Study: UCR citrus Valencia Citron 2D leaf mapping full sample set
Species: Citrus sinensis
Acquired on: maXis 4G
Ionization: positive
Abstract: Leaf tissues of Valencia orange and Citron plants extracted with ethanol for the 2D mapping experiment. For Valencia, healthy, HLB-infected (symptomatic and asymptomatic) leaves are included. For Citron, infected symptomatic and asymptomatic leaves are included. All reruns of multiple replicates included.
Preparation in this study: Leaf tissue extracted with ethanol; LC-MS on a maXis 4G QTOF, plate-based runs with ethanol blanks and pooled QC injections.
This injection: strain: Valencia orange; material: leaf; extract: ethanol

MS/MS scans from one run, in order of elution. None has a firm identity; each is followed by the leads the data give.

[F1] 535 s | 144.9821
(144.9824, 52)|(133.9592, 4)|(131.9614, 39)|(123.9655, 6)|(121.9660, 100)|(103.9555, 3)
Likely inorganic or metal-containing ion.

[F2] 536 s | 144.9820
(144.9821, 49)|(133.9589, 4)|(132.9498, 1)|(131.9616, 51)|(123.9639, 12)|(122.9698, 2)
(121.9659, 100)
Likely inorganic or metal-containing ion.

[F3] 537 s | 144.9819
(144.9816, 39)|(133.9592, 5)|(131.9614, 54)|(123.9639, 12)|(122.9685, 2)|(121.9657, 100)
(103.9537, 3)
Likely inorganic or metal-containing ion.

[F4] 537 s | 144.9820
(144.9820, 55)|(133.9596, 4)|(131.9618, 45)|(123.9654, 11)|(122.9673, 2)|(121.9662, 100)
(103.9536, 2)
Likely inorganic or metal-containing ion.

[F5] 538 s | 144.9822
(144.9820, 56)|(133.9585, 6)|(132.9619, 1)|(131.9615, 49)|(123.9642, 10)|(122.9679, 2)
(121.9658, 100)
Likely inorganic or metal-containing ion.

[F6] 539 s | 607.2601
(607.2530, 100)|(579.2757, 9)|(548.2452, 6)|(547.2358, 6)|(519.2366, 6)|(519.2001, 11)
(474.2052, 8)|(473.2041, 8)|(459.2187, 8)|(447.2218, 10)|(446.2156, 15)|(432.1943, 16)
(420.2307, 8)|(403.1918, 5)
Best ion formula, uncertain: C35H35N4O6+. This scan alone may not settle the call.
Peak formulas, by exact mass: 607.2530 C35H35N4O6+ (precursor); 547.2358 C33H31N4O4+ loss of C2H4O2; 519.2366 C32H31N4O3+ loss of C3H4O3; 519.2001 C31H27N4O4+ loss of C4H8O2; 474.2052 C32H28NO3+; 473.2041 C28H29N2O5+; 432.1943 C30H26NO2+; 420.2307 C30H30NO+

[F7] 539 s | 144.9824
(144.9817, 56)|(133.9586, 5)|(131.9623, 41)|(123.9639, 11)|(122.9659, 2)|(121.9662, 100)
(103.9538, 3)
Likely inorganic or metal-containing ion.

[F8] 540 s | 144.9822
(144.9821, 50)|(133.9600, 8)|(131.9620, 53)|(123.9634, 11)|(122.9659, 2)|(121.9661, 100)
Likely inorganic or metal-containing ion.

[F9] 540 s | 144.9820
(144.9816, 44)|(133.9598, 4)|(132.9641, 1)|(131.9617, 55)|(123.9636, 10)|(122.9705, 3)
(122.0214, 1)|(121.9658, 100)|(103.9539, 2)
Likely inorganic or metal-containing ion.

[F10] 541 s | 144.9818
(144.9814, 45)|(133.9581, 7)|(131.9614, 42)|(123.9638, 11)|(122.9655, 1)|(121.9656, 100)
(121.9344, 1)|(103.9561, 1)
Likely inorganic or metal-containing ion.

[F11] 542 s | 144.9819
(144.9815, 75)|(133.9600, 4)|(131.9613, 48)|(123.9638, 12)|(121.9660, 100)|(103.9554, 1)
Likely inorganic or metal-containing ion.

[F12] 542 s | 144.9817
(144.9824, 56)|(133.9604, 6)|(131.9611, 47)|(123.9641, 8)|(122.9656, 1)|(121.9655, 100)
Likely inorganic or metal-containing ion.

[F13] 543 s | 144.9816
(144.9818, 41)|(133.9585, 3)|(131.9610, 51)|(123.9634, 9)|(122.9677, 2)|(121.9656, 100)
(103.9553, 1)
Likely inorganic or metal-containing ion.

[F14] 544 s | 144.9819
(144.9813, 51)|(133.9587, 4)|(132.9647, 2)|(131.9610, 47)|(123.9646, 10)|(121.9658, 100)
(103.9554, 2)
Likely inorganic or metal-containing ion.

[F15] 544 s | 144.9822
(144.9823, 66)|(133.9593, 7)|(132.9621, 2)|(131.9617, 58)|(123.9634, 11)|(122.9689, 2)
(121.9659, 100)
Likely inorganic or metal-containing ion.

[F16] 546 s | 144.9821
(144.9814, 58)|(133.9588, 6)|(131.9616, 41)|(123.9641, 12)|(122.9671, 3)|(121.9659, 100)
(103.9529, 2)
Likely inorganic or metal-containing ion.

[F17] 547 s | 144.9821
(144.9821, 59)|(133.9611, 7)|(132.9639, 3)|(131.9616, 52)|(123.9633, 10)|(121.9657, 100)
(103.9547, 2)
Likely inorganic or metal-containing ion.

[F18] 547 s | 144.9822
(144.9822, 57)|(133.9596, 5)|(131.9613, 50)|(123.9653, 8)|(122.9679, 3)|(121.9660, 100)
Likely inorganic or metal-containing ion.

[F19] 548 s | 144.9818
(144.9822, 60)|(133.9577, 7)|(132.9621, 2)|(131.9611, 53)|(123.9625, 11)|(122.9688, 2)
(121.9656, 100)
Likely inorganic or metal-containing ion.

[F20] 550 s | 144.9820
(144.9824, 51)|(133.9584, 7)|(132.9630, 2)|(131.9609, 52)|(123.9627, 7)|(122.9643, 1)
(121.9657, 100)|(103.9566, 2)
Likely inorganic or metal-containing ion.

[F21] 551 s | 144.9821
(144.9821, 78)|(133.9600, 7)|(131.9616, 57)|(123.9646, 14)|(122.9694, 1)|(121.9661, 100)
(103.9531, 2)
Likely inorganic or metal-containing ion.

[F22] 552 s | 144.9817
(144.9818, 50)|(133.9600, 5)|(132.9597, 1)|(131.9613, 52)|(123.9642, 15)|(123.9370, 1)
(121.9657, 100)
Likely inorganic or metal-containing ion.

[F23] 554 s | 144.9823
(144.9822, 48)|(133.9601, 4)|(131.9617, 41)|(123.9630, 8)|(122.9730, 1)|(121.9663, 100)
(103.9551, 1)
Likely inorganic or metal-containing ion.

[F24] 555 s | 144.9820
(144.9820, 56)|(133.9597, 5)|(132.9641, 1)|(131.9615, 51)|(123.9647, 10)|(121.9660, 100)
Likely inorganic or metal-containing ion.

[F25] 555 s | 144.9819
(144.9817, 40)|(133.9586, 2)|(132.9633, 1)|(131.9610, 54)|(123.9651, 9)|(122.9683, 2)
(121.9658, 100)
Likely inorganic or metal-containing ion.

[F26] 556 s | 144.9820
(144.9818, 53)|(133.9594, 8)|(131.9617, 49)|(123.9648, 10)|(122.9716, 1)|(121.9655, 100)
Likely inorganic or metal-containing ion.

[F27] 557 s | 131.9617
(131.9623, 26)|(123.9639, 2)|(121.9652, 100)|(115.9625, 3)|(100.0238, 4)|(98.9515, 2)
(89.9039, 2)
Likely inorganic or metal-containing ion. This scan alone may not settle the call.

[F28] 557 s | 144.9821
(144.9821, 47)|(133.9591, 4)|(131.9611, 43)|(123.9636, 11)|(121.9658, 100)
Likely inorganic or metal-containing ion.

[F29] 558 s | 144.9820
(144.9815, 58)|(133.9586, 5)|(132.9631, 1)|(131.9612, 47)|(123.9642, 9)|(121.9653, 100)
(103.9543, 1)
Likely inorganic or metal-containing ion.
